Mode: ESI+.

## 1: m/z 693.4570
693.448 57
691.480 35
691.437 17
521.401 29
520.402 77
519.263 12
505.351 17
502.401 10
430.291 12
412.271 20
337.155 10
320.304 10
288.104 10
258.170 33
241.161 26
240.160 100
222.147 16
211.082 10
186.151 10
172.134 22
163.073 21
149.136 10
Ion formula C37H66NaO10+; adduct and structure open. A better scan would help confirm this. RT = 9.8 min

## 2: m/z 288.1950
288.194 100 C18H26NO2+ precursor
286.178 4
272.164 1 C17H22NO2+
244.172 1
215.131 1
215.088 1
203.091 2
190.081 1
189.075 5
188.070 4 C11H10NO2+
187.059 2
186.056 3
183.101 1
176.067 7
175.063 22 C10H9NO2+•
162.056 2
159.067 2
150.091 1
148.073 1
147.066 2
146.062 1
116.053 1
Ion formula C18H26NO2+; adduct and structure open. A better scan would help confirm this. Confidence 0.96. RT = 9.5 min

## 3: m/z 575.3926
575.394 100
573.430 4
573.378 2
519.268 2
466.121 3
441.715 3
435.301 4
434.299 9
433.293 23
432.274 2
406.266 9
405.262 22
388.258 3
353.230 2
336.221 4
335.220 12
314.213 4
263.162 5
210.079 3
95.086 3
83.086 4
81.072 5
Low-mass fragments fit 95.086 C7H11+, 83.086 C6H11+. No formula scored well. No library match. RT = 9.7 min

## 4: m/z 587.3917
587.393 100 C33H56NaO7+ precursor
585.380 3
547.906 2
530.904 1
529.896 2
527.905 1
526.901 1
339.286 2 C19H40NaO3+
323.185 1 C18H27O5+
306.137 1
305.136 7
300.908 2
260.158 1
251.124 1 C12H20NaO4+
250.116 4
249.110 18
234.071 1
197.074 1
183.174 1 C12H23O+
165.057 1
96.090 1
71.085 1 C5H11+
Ion formula probably C33H56NaO7+. Confidence 0.54. RT = 9.7 min

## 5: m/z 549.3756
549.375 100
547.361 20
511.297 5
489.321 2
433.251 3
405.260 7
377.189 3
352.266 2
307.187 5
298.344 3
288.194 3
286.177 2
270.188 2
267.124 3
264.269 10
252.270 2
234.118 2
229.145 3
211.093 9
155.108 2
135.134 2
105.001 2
Ion formula probably C32H53O7+. A better scan would help confirm this. RT = 9.3 min

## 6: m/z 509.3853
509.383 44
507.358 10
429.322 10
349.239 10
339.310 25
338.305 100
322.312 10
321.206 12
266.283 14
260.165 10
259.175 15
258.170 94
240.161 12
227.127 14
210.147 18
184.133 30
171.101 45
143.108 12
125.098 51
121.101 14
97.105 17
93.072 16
Low-mass fragments fit 121.101 C9H13+. No formula scored well. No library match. RT = 9.3 min

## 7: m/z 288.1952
288.195 100 C18H26NO2+ precursor
286.179 2
286.149 1
281.159 1
229.106 1
227.128 1
211.086 1
203.089 2
201.079 2
189.076 3
188.071 8 C11H10NO2+
187.059 1
186.054 5
176.068 7
175.062 28 C10H9NO2+•
174.056 1 C10H8NO2+
172.075 2 C11H10NO+
158.088 1
147.068 1
146.060 3 C9H8NO+
130.063 2
104.049 1 C7H6N+
Ion formula C18H26NO2+; adduct and structure open. Likely class: Quinolines and derivatives. A better scan would help confirm this. Confidence 0.98. RT = 9.5 min

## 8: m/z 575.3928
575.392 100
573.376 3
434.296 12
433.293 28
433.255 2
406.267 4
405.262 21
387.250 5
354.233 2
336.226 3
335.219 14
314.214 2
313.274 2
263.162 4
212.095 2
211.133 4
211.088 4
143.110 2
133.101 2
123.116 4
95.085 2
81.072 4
Low-mass fragments fit 133.101 C10H13+, 123.116 C9H15+, 95.085 C7H11+. No formula scored well. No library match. RT = 9.8 min

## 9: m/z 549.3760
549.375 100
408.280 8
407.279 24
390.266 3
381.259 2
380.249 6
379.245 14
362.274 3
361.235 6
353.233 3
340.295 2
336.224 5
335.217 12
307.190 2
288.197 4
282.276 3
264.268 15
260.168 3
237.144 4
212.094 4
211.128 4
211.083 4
Ion formula probably C32H53O7+. A better scan would help confirm this. RT = 9.5 min

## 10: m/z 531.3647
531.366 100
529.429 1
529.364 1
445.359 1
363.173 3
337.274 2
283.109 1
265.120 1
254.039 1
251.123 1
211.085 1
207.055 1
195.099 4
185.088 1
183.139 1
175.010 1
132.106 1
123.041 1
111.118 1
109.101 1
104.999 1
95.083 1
Ion formula probably C30H52NaO6+. RT = 9.4 min

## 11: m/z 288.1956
288.195 100 C18H26NO2+ precursor
286.178 3
229.106 1
210.076 1
202.086 1
199.098 1
191.087 1
189.080 2
188.071 3 C11H10NO2+
187.055 2
186.053 2
176.068 5
175.062 24 C10H9NO2+•
175.015 1
162.097 1
160.071 1
158.060 1
147.070 3
146.061 2 C9H8NO+
131.069 1
130.064 1
121.108 1
Ion formula C18H26NO2+; adduct and structure open. Likely class: Quinolines and derivatives. A better scan would help confirm this. Confidence 0.98. RT = 9.2 min

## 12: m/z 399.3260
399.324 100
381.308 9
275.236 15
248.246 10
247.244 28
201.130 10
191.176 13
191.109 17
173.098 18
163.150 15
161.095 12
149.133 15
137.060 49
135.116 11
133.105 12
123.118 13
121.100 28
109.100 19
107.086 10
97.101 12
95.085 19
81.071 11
Ion formula C27H43O2+; adduct and structure open. A better scan would help confirm this. RT = 9.7 min

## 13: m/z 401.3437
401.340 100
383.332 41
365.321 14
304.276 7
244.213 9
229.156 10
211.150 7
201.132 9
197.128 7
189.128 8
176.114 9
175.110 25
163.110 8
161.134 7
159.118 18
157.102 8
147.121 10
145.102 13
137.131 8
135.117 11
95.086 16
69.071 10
Low-mass fragments fit 159.118 C12H15+, 145.102 C11H13+, 135.117 C10H15+, 95.086 C7H11+. Formula candidates: C24H49O2S+ (53% of fragment height). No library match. RT = 9.6 min

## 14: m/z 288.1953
288.195 100 C18H26NO2+ precursor
286.182 5
227.183 1
216.103 1 C13H14NO2+
214.127 1
210.081 1
202.086 1 C12H12NO2+
190.085 1
189.076 4
188.070 6 C11H10NO2+
187.058 2
186.053 4
176.064 4
175.062 27 C10H9NO2+•
174.052 2
166.068 1
162.054 2 C9H8NO2+
161.049 1
159.068 1
147.066 4
146.058 3
111.045 1
Ion formula C18H26NO2+; adduct and structure open. Likely class: Quinolines and derivatives. A better scan would help confirm this. Confidence 0.98. RT = 9.8 min

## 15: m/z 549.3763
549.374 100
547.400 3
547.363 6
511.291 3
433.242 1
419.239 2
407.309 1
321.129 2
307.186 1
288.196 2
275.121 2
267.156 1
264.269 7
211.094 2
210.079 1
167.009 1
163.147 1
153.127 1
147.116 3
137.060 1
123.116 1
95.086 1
Low-mass fragments fit 163.147 C12H19+, 147.116 C11H15+, 137.060 C8H9O2+, 123.116 C9H15+, 95.086 C7H11+. No formula scored well. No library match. RT = 9.3 min

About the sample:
Organism or sample type: Pseudomonas aeruginosa
Instrument: impact
Preparation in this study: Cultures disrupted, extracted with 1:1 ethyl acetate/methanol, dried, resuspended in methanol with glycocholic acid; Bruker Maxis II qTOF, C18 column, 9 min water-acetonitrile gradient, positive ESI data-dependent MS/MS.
Run details: strain: PAO1; time: 72 h; medium: Romling artificial sputum medium; setting: static 24-well plate, 37 C; porcine gastric mucin % w/v: 0.5
Project: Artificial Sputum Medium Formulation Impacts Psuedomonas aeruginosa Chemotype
